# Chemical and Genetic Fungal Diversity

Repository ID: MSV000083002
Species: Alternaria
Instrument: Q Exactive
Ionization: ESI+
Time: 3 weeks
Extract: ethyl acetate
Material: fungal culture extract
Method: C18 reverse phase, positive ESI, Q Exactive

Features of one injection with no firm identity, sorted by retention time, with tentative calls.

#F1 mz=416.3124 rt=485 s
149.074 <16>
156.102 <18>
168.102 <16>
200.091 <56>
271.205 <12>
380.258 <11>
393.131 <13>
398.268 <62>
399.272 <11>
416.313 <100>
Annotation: The ion is C24H43NNaO3+. Another ion of the same compound would help confirm this. Much of the strong signal is not assigned to this ion.

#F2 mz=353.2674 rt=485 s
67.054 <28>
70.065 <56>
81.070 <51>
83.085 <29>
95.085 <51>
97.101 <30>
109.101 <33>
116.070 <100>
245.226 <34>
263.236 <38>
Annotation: Small ions: 116.070 C5H10NO2+, 109.101 C8H13+, 97.101 C7H13+, 95.085 C7H11+, 83.085 C6H11+, 81.070 C6H9+, 70.065 C4H8N+, 67.054 C5H7+.

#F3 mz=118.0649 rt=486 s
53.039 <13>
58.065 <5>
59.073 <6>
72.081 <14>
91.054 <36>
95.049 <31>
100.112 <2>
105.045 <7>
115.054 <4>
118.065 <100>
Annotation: The ion is C8H8N+.

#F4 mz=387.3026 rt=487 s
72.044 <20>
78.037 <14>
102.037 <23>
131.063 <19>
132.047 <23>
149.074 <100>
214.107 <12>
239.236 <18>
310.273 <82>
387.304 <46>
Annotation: Likely formula C21H42N2O2S ([M+H]+, ion C21H43N2O2S+).
Structure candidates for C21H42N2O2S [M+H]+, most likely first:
  CCCCCCCCCCCCCCCC(=O)NCCC(=O)NCCS (in silico) 0.14
  none of these 0.86
Assigned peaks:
  72.044 C3H6NO+
  78.037 C2H8NS+
  102.037 C4H8NS+
  131.063 C5H11N2S+
  132.047 C5H10NOS+
  149.074 C5H13N2OS+
  239.236 C16H31O+
  310.273 C19H36NO2+
  387.304 C21H43N2O2S+ (precursor)

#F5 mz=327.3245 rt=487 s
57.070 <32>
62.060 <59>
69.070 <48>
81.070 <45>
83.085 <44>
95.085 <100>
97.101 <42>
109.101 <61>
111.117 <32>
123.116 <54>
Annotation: Likely formula C21H42O2 ([M+H]+, ion C21H43O2+).
Assigned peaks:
  57.070 C4H9+
  69.070 C5H9+
  81.070 C6H9+
  83.085 C6H11+
  95.085 C7H11+
  97.101 C7H13+
  109.101 C8H13+
  111.117 C8H15+
  123.116 C9H15+

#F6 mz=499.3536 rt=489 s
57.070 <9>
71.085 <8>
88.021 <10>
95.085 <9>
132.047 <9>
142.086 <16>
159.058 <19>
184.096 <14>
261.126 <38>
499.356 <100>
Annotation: Ion formula probably C27H51N2O4S+.
Assigned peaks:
  57.070 C4H9+
  71.085 C5H11+
  88.021 C3H6NS+
  95.085 C7H11+
  132.047 C5H10NOS+
  142.086 C7H12NO2+
  159.058 C6H11N2OS+
  184.096 C9H14NO3+
  499.356 C27H51N2O4S+ (precursor)

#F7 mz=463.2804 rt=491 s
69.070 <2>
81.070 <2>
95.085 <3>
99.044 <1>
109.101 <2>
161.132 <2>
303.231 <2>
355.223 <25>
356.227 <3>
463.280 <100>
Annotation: Likely formula C28H40O4 ([M+Na]+, ion C28H40NaO4+). Likely class: Prenol lipids.
Structure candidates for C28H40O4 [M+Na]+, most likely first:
  Jiangxienone, CC(C)C(C)C=CC(C)C1CCC2C(=CC(=O)OC3(C)CCC=CC3=O)C(=O)CCC21C 0.31
  CCCCCC=CCC1OC1C=CC(CC=CCCCC(=O)OC)OCc1ccccc1 0.06
  C=CC1(C)CC(O)C2(C)C(C)CCC3(CCC(=O)C32)C(C)C1OCOCc1ccccc1 0.04
  none of these 0.59
Assigned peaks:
  69.070 C5H9+
  81.070 C6H9+
  95.085 C7H11+
  99.044 C5H7O2+
  109.101 C8H13+
  161.132 C12H17+
  303.231 C20H31O2+
  355.223 C21H32NaO3+
  463.280 C28H40NaO4+ (precursor)

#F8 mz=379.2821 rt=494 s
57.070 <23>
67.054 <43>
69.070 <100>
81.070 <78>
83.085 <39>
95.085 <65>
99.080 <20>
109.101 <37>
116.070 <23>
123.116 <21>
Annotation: Small ions: 123.116 C9H15+, 116.070 C5H10NO2+, 109.101 C8H13+, 99.080 C6H11O+, 95.085 C7H11+, 83.085 C6H11+, 81.070 C6H9+, 69.070 C5H9+, 67.054 C5H7+, 57.070 C4H9+.

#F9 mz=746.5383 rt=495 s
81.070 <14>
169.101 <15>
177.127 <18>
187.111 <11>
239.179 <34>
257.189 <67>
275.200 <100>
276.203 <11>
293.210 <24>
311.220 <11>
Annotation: Tentative formulas, best first: C40H76NO11+, score 0.73. If C40H76NO11+: fragments: 311.220 C18H31O4+, 293.210 C18H29O3+, 275.200 C18H27O2+, 257.189 C18H25O+, 239.179 C18H23+, 187.111 C13H15O+, 177.127 C12H17O+, 169.101 C13H13+, 81.070 C6H9+.

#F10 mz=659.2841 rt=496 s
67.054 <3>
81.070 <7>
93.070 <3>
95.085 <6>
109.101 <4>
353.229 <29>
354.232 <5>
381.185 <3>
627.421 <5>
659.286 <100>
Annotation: Tentatively CC(C)(C)c1ccc(OP2(=O)OCC3(CO2)COP(=O)(Oc2ccc(C(C)(C)C)cc2C(C)(C)C)OC3)c(C(C)(C)C)c1 (C33H50O8P2, [M+Na]+). Another ion of the same compound would help confirm this.
Assigned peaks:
  67.054 C5H7+
  81.070 C6H9+
  93.070 C7H9+
  95.085 C7H11+
  109.101 C8H13+
  353.229 C18H34NaO5+
  659.286 C33H50NaO8P2+ (precursor)

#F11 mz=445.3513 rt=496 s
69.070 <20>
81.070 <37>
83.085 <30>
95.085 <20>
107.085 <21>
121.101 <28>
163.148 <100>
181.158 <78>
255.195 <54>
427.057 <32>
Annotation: Ion formula probably C25H49O6+.
Assigned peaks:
  69.070 C5H9+
  81.070 C6H9+
  83.085 C6H11+
  95.085 C7H11+
  107.085 C8H11+
  163.148 C12H19+
  181.158 C12H21O+
  255.195 C15H27O3+

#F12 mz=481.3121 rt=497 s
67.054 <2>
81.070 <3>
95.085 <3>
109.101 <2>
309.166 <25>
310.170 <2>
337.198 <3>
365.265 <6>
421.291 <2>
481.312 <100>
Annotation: Ion formula probably C25H46NaO7+. The call may need more than this one scan.
Assigned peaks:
  67.054 C5H7+
  81.070 C6H9+
  95.085 C7H11+
  109.101 C8H13+
  309.166 C15H26NaO5+
  337.198 C17H30NaO5+
  365.265 C20H38NaO4+
  421.291 C23H42NaO5+
  481.312 C25H46NaO7+ (precursor)

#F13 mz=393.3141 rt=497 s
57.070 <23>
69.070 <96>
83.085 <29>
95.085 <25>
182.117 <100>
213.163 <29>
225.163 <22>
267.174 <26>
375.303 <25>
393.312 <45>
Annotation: The ion is C28H41O+.
Assigned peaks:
  57.070 C4H9+
  69.070 C5H9+
  83.085 C6H11+
  95.085 C7H11+
  213.163 C16H21+
  225.163 C17H21+
  267.174 C19H23O+
  375.303 C28H39+
  393.312 C28H41O+ (precursor)

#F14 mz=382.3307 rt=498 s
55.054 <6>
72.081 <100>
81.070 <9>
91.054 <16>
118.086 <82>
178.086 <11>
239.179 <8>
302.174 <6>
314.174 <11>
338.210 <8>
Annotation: A weak lead: FA 18:1 amide of valine, C23H43NO3, [M+H]+.
Assigned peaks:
  55.054 C4H7+
  72.081 C4H10N+
  81.070 C6H9+
  91.054 C7H7+
  118.086 C5H12NO2+

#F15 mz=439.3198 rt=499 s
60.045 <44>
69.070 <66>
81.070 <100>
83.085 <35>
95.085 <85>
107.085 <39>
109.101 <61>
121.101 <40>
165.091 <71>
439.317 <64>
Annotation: Small ions: 165.091 C10H13O2+, 109.101 C8H13+, 107.085 C8H11+, 95.085 C7H11+, 83.085 C6H11+, 81.070 C6H9+, 69.070 C5H9+, 60.045 C2H6NO+.

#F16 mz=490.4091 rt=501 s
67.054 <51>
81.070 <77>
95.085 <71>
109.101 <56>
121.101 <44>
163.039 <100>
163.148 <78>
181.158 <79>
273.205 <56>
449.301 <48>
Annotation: Small ions: 163.148 C12H19+, 109.101 C8H13+, 95.085 C7H11+, 81.070 C6H9+, 67.054 C5H7+.

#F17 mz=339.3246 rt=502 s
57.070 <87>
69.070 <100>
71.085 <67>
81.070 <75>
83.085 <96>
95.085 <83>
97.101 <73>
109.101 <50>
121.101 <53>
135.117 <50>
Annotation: [M+H-H2O]+ of C22H44O3; a weak lead is 8-hydroxydocosanoic acid, CCCCCCCCCCCCCCC(O)CCCCCCC(=O)O or something close to it.
Assigned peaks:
  57.070 C4H9+
  69.070 C5H9+
  71.085 C5H11+
  81.070 C6H9+
  83.085 C6H11+
  95.085 C7H11+
  97.101 C7H13+
  109.101 C8H13+
  135.117 C10H15+

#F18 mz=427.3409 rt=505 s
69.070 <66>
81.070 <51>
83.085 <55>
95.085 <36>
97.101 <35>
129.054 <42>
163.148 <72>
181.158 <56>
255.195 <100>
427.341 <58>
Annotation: Ion formula probably C25H47O5+.
Assigned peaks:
  69.070 C5H9+
  81.070 C6H9+
  83.085 C6H11+
  95.085 C7H11+
  97.101 C7H13+
  129.054 C6H9O3+
  163.148 C12H19+
  181.158 C12H21O+
  255.195 C15H27O3+
  427.341 C25H47O5+ (precursor)

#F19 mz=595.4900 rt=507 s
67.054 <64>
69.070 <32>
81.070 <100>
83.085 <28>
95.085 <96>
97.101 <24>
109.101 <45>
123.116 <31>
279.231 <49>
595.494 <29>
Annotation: Ion formula probably C36H67O6+.
Assigned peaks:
  67.054 C5H7+
  69.070 C5H9+
  81.070 C6H9+
  83.085 C6H11+
  95.085 C7H11+
  97.101 C7H13+
  109.101 C8H13+
  123.116 C9H15+
  279.231 C18H31O2+
  595.494 C36H67O6+ (precursor)

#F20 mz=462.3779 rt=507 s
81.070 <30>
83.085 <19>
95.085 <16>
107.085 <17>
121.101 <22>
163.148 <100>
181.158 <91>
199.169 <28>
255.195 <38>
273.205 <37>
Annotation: Ion formula probably C25H52NO6+. Another ion of the same compound would help confirm this.
Assigned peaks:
  81.070 C6H9+
  83.085 C6H11+
  95.085 C7H11+
  107.085 C8H11+
  163.148 C12H19+
  181.158 C12H21O+
  199.169 C12H23O2+
  273.205 C15H29O4+

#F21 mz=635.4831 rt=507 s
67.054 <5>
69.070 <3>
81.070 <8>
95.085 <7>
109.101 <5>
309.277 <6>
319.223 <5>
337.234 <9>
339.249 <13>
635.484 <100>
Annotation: Small ions: 109.101 C8H13+, 95.085 C7H11+, 81.070 C6H9+, 69.070 C5H9+, 67.054 C5H7+.

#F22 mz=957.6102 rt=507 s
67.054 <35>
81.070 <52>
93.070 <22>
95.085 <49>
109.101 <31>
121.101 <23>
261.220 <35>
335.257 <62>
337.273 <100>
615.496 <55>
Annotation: Small ions: 109.101 C8H13+, 95.085 C7H11+, 93.070 C7H9+, 81.070 C6H9+, 67.054 C5H7+.

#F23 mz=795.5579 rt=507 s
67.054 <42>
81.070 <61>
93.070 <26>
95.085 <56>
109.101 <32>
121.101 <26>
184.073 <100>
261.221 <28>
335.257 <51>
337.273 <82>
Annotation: Small ions: 109.101 C8H13+, 95.085 C7H11+, 93.070 C7H9+, 81.070 C6H9+, 67.054 C5H7+.

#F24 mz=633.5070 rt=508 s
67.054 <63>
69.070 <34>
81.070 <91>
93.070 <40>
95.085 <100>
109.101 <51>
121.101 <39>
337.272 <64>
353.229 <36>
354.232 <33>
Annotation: Ion formula probably C39H69O6+.
Assigned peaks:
  67.054 C5H7+
  69.070 C5H9+
  81.070 C6H9+
  93.070 C7H9+
  95.085 C7H11+
  109.101 C8H13+
  337.272 C21H37O3+

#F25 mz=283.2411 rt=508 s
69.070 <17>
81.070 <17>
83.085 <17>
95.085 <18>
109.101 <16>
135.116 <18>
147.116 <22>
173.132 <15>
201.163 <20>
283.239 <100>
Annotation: Small ions: 173.132 C13H17+, 147.116 C11H15+, 135.116 C10H15+, 109.101 C8H13+, 95.085 C7H11+, 83.085 C6H11+, 81.070 C6H9+, 69.070 C5H9+.

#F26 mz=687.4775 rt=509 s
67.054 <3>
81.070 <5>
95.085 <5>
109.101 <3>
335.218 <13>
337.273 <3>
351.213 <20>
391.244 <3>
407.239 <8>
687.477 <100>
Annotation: Tentative formulas, best first: C39H68NaO8+, score 0.14. Small ions: 109.101 C8H13+, 95.085 C7H11+, 81.070 C6H9+, 67.054 C5H7+.

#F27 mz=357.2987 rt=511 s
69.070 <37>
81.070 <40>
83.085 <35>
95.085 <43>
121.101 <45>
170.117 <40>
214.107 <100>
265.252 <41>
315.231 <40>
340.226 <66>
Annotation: The ion is C21H41O4+.
Assigned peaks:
  69.070 C5H9+
  81.070 C6H9+
  83.085 C6H11+
  95.085 C7H11+
  265.252 C18H33O+

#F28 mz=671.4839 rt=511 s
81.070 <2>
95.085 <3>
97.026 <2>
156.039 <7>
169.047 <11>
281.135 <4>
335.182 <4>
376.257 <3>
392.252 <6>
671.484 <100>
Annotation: Ion formula probably C39H68NaO7+.
Assigned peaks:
  81.070 C6H9+
  95.085 C7H11+
  97.026 C3H6NaO2+
  169.047 C6H10NaO4+
  281.135 C13H22NaO5+
  335.182 C17H28NaO5+
  671.484 C39H68NaO7+ (precursor)

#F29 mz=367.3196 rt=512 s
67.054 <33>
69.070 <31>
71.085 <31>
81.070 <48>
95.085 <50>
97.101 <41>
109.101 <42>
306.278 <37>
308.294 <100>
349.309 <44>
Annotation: The ion is C23H43O3+.
Assigned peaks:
  67.054 C5H7+
  69.070 C5H9+
  71.085 C5H11+
  81.070 C6H9+
  95.085 C7H11+
  97.101 C7H13+
  109.101 C8H13+
  349.309 C23H41O2+

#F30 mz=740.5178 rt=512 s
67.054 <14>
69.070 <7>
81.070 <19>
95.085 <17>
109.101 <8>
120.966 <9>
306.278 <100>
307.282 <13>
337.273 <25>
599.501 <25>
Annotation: Likely formula C41H74NO8P ([M+H]+, ion C41H75NO8P+). Likely class: Glycerophospholipids.
Structure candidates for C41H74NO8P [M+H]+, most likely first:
  LNAPE 18:2/N-18:2, CCCCCC=CCC=CCCCCCCCC(=O)NCCOP(=O)(O)OCC(O)COC(=O)CCCCCCCC=CCC=CCCCCC 0.30
  none of these 0.70
Assigned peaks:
  67.054 C5H7+
  69.070 C5H9+
  81.070 C6H9+
  95.085 C7H11+
  109.101 C8H13+
  306.278 C20H36NO+
  337.273 C21H37O3+
  599.501 C39H67O4+
